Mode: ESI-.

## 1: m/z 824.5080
(59.0124,5)
(78.9576,9)
(83.0126,8)
(97.0645,9)
(123.0440,8)
(125.0961,16)
(137.0958,10)
(163.1118,12)
(185.1180,10) C10H17O3-
(191.1434,16) C13H19O-
(207.1020,8) C12H15O3-
(209.1177,74) C12H17O3-
(210.1205,6)
(225.1127,8) C12H17O4-
(245.1909,29) C17H25O-
(277.2172,93) C18H29O2-
(278.2200,9)
(289.1808,100) C18H25O3-
(290.1841,7)
(307.1913,91) C18H27O4-
(308.1926,8)
(502.2945,40) C25H45NO7P-
C44H75NO11P-; most likely C44H76NO11P as [M-H]-. No structure assigned. Likely class: Glycerophospholipids. Estimated probability 0.82. Collision energy 27.5.
Structure candidates for C44H76NO11P [M-H]-, most likely first: CCC=CCC=CCC=CCCCCCCCC(=O)OCC(COP(=O)([O-])OCC[N+](C)(C)C)OC(=O)CC=CCC1C(O)CC(O)C1C=CC(O)CCCCC 10%; CCC=CCC=CCC=CCCCCCCCC(=O)OC(COC(=O)CC=CCC1C(O)CC(O)C1C=CC(O)CCCCC)COP(=O)([O-])OCC[N+](C)(C)C 4%; not listed 86%

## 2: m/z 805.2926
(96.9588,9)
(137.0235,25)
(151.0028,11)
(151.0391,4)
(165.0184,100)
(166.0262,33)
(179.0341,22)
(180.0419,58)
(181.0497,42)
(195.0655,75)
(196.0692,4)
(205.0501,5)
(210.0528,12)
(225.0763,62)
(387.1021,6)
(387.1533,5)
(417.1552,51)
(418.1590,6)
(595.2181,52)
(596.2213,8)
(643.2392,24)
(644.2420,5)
Precursor loses C6H10O5 to 643.2392. Fragments with one fitting formula: 166.0262 C6H4N3O3-. Collision energy 27.5.

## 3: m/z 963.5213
(78.9578,31)
(96.9685,2)
(152.9949,47)
(171.0056,14)
(227.0322,2)
(245.0429,63) C6H14O8P-
(246.0461,2)
(253.2171,25) C16H29O2-
(254.2199,2)
(481.2572,100) C22H42O9P-
(482.2604,11)
Ion formula probably C44H85O18P2-. Estimated probability 0.85. Collision energy 27.5.

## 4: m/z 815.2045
(83.0125,2)
(107.0125,4)
(132.0206,2)
(134.0365,3)
(151.0029,8)
(160.0159,9)
(175.0392,9)
(193.0500,5) C10H9O4-
(271.0247,2)
(300.0274,44) C15H8O7-•
(301.0312,3)
(315.0511,100) C16H11O7-
(316.0549,8)
(499.1461,9) C22H27O13-
C38H39O20-; most likely C38H40O20 as [M-H]-. No structure assigned. Estimated probability 0.83. Collision energy 27.5.

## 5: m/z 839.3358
(59.0125,30)
(71.0125,21)
(89.0232,14)
(94.0287,25)
(101.0232,12)
(120.0809,19)
(134.0602,36) C6H6N4-•
(152.0708,9)
(251.1183,9)
(264.0902,14) C16H12N2O2-•
(265.0975,9)
(279.1138,29) C17H15N2O2-
(291.1143,9) C18H15N2O2-
(650.2363,9) C33H36N3O11-
(682.2613,16) C34H40N3O12-
(747.2889,23) C38H43N4O12- (loss of C3H8O3)
(779.3147,37) C39H47N4O13- (loss of C2H4O2)
(789.2987,21) C40H45N4O13- (loss of CH6O2)
(807.3090,100) C40H47N4O14- (loss of CH4O)
(808.3124,23)
(821.3264,16) C41H49N4O14- (loss of H2O)
(839.3351,43) precursor
Ion formula probably C41H51N4O15-. Estimated probability 0.78. Collision energy 27.5.

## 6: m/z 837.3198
(59.0125,19)
(71.0125,11)
(89.0232,9)
(101.0233,7)
(106.0649,4)
(113.0232,4)
(122.0599,4)
(134.0602,15) C6H6N4-•
(136.0394,4)
(150.0551,4)
(201.1028,7) C12H13N2O-
(213.1027,4) C13H13N2O-
(229.0977,10) C13H13N2O2-
(239.1183,4)
(255.1132,6)
(301.1183,7)
(319.1299,21) C16H19N2O5-
(374.1499,4)
(446.1736,4) C25H24N3O5-
(805.2937,100) C40H45N4O14- (loss of CH4O)
(806.2975,24)
(837.3189,31) precursor
[M-H]- of C41H50N4O15; probably Ep-PxB-2, COC(=O)C1C(=O)c2c([nH]c(Cc3[nH]c(C=O)c(C)c3CCOC3OC(CO)C(O)C(O)C3O)c2C)C1c1[nH]c(C=C2NC(=O)C(C(O)CO)=C2C)c(C)c1CCC(=O)O or a near isomer. Likely class: Tetrapyrroles and derivatives. Estimated probability 0.73. Collision energy 27.5.
Structure candidates for C41H50N4O15 [M-H]-, most likely first: Ep-PxB-2, COC(=O)C1C(=O)c2c([nH]c(Cc3[nH]c(C=O)c(C)c3CCOC3OC(CO)C(O)C(O)C3O)c2C)C1c1[nH]c(C=C2NC(=O)C(C(O)CO)=C2C)c(C)c1CCC(=O)O 73%; not listed 27%

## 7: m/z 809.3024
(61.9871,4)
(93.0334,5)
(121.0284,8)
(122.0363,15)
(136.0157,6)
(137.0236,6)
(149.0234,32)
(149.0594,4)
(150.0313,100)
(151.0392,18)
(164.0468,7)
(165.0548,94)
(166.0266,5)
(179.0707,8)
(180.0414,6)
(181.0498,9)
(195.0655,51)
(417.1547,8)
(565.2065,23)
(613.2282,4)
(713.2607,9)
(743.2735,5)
Fragments with one fitting formula: 150.0313 C6H4N3O2-, 122.0363 C5H4N3O-. Collision energy 27.5.

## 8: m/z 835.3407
(59.0125,35)
(71.0125,20)
(89.0232,13)
(101.0232,12)
(122.0599,11) C5H6N4-•
(134.0601,29) C6H6N4-•
(152.0708,7)
(213.1028,7) C13H13N2O-
(239.1185,8) C15H15N2O-
(278.1053,9)
(279.1133,8) C17H15N2O2-
(285.1242,11) C16H17N2O3-
(293.0940,11) C17H13N2O3-
(400.1656,7)
(666.2295,30) C33H36N3O12-
(712.2715,11) C35H42N3O13-
(727.3001,7)
(771.2880,54) C40H43N4O12- (loss of C2H8O2)
(772.2913,12)
(803.3140,100) C41H47N4O13- (loss of CH4O)
(804.3179,22)
(835.3405,21) precursor
Ion formula probably C42H51N4O14-. Estimated probability 0.81. Collision energy 27.5.

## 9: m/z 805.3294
(59.0125,25)
(71.0126,17)
(89.0231,11)
(101.0232,8)
(106.0653,5)
(120.0807,10)
(122.0600,14) C5H6N4-•
(134.0601,23) C6H6N4-•
(152.0710,6) C8H10NO2-
(239.1181,6)
(251.1186,6) C16H15N2O-
(263.0826,5) C16H11N2O2-
(264.0901,7)
(265.0981,7) C16H13N2O2-
(277.0969,6)
(279.1136,17) C17H15N2O2-
(490.1999,5) C27H28N3O6-
(651.2421,12)
(682.2605,5) C34H40N3O12-
(773.3033,100) C40H45N4O12- (loss of CH4O)
(774.3062,20)
(805.3297,40) precursor
[M-H]- of C41H50N4O13; a weak lead is C=CC1=C(C)C(Cc2[nH]c(C3c4[nH]c(Cc5[nH]c(C=O)c(C)c5CCOC5OC(CO)C(O)C(O)C5O)c(C)c4C(=O)C3C(=O)OC)c(CCC(=O)O)c2C)NC1=O or something close to it. Estimated probability 0.62. Collision energy 27.5.
Structure candidates for C41H50N4O13 [M-H]-, most likely first: C=CC1=C(C)C(Cc2[nH]c(C3c4[nH]c(Cc5[nH]c(C=O)c(C)c5CCOC5OC(CO)C(O)C(O)C5O)c(C)c4C(=O)C3C(=O)OC)c(CCC(=O)O)c2C)NC1=O 62%; not listed 38%

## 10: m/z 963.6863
(81.0333,8)
(83.0490,16)
(224.1762,3)
(225.1604,11) C12H21N2O2-
(451.3285,9)
(903.6648,100) C48H87N8O8- (loss of C2H4O2)
(904.6682,23)
[M+CH3COO]- of C48H88N8O8; best candidate, uncertain: O=C1CCCCC(=O)NCCCCCCNC(=O)CCCCC(=O)NCCCCCCNC(=O)CCCCC(=O)NCCCCCCNC(=O)CCCCC(=O)NCCCCCCN1. Estimated probability 0.68. Collision energy 27.5.
Structure candidates for C48H88N8O8 [M+CH3COO]-, most likely first: O=C1CCCCC(=O)NCCCCCCNC(=O)CCCCC(=O)NCCCCCCNC(=O)CCCCC(=O)NCCCCCCNC(=O)CCCCC(=O)NCCCCCCN1 68%; not listed 32%

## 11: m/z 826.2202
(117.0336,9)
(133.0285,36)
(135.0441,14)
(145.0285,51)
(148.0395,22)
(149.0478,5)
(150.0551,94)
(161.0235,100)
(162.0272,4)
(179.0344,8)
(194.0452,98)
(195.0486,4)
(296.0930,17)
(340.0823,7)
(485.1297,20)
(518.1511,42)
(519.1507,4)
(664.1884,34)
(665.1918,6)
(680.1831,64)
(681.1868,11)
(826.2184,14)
Ion formula probably C39H40NO19-. Collision energy 27.5.

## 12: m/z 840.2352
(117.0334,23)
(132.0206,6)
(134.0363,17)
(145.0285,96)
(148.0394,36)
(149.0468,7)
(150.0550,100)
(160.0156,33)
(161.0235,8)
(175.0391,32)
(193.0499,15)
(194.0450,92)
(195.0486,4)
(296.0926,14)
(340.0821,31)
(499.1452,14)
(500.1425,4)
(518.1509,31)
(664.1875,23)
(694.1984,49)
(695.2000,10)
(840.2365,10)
C40H42NO19-; most likely C40H43NO19 as [M-H]-. No structure assigned. Collision energy 27.5.

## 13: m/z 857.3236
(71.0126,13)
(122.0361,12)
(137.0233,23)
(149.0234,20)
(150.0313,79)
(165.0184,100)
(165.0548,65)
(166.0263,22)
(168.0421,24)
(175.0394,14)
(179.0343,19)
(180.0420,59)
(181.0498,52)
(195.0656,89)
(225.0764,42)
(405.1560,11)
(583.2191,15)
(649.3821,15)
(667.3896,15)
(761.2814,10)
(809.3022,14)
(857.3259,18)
Fragments with one fitting formula: 168.0421 C6H6N3O3-, 166.0263 C6H4N3O3-, 150.0313 C6H4N3O2-, 122.0361 C5H4N3O-. Collision energy 27.5.

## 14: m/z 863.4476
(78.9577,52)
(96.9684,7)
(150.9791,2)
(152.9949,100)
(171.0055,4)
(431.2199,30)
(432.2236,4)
Composition C42H73O14P2-; not identified further. Collision energy 27.5.

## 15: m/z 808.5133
(78.9577,5)
(165.1276,22)
(242.0795,2)
(247.2065,11) C17H27O-
(273.1860,6) C18H25O2-
(277.2171,67) C18H29O2-
(278.2205,5)
(291.1965,100) C18H27O3-
(292.1999,8)
(502.2940,30) C25H45NO7P-
(503.2970,4)
Ion formula probably C44H75NO10P-. Estimated probability 0.51. Collision energy 27.5.

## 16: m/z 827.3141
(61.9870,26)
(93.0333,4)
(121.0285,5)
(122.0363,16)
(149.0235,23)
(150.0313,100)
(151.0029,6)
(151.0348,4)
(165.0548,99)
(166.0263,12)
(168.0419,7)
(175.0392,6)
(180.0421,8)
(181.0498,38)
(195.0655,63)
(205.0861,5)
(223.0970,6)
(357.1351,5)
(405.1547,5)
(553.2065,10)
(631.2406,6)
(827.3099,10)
Fragments with one fitting formula: 168.0419 C6H6N3O3-, 166.0263 C6H4N3O3-, 150.0313 C6H4N3O2-, 122.0363 C5H4N3O-. Collision energy 27.5.

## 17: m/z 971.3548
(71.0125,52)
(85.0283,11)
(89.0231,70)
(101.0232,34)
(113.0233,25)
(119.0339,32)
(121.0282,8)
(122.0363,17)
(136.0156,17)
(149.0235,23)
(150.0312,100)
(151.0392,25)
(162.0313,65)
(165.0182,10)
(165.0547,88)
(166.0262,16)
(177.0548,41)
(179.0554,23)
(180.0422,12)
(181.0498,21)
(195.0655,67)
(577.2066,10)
Fragments with one fitting formula: 166.0262 C6H4N3O3-, 150.0312 C6H4N3O2-, 122.0363 C5H4N3O-. Collision energy 27.5.

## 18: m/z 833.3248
(59.0125,5)
(71.0127,3)
(190.0498,3)
(198.0914,2)
(228.0901,3)
(239.1187,14) C15H15N2O-
(241.0980,82) C14H13N2O2-
(242.1013,4)
(255.1141,2)
(256.1216,46) C15H16N2O2-•
(257.1247,3)
(300.1118,11) C16H16N2O4-•
(315.1351,100) C17H19N2O4-
(316.1381,9)
(337.1202,4)
(517.1824,15) C25H29N2O10-
(518.1880,4)
(833.3269,3) precursor
Ion formula probably C42H49N4O14-. Estimated probability 0.73. Collision energy 27.5.

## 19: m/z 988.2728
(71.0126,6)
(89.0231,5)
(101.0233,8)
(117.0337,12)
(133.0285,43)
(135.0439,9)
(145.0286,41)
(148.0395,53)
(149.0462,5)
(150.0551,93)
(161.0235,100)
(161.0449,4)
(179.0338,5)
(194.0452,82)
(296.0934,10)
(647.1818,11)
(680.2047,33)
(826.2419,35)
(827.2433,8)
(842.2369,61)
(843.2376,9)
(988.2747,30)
C45H50NO24-; most likely C45H51NO24 as [M-H]-. No structure assigned. Collision energy 27.5.

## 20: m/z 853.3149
(108.0445,2)
(122.0600,8)
(136.0394,3)
(136.0757,8)
(150.0551,8)
(186.0910,2)
(201.0647,2)
(215.0812,2)
(228.1034,2)
(229.0977,12) C13H13N2O2-
(230.1196,7) C14H16NO2-
(245.0923,4)
(255.1142,2)
(257.0934,5) C14H13N2O3-
(273.1243,16) C15H17N2O3-
(317.1139,16) C16H17N2O5-
(335.1246,100) C16H19N2O6-
(336.1290,6)
(517.1832,9) C25H29N2O10-
Ion formula probably C41H49N4O16-. Estimated probability 0.67. Collision energy 27.5.

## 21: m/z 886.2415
(109.0286,4)
(133.0285,25)
(148.0394,18)
(149.0233,3)
(150.0551,58)
(161.0235,100)
(162.0270,4)
(175.0029,3)
(190.0266,9)
(191.0340,3)
(194.0452,50) C9H8NO4-
(202.0504,23) C11H8NO3-
(205.0500,8) C11H9O4-
(223.0598,4)
(246.0405,48) C12H8NO5-
(356.0774,86) C18H14NO7-
(357.0807,7)
(518.1522,15) C21H28NO14-
(529.1559,5) C23H29O14-
(680.1874,6)
(724.2089,23) C32H38NO18-
(725.2039,4)
Ion formula probably C41H44NO21-. Estimated probability 0.64. Collision energy 27.5.

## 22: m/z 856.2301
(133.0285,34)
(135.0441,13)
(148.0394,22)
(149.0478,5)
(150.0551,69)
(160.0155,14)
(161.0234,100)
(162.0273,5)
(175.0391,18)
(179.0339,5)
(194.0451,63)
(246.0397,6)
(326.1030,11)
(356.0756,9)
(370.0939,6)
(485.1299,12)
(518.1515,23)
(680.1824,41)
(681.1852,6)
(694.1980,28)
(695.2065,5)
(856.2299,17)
Composition C40H42NO20-; not identified further. Collision energy 27.5.

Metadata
Source given for the study: Portulaca oleracea
MS platform: Q Exactive
Data set: Reference metabolome of Portulaca oleracea, several tissues, redundant spectra removed
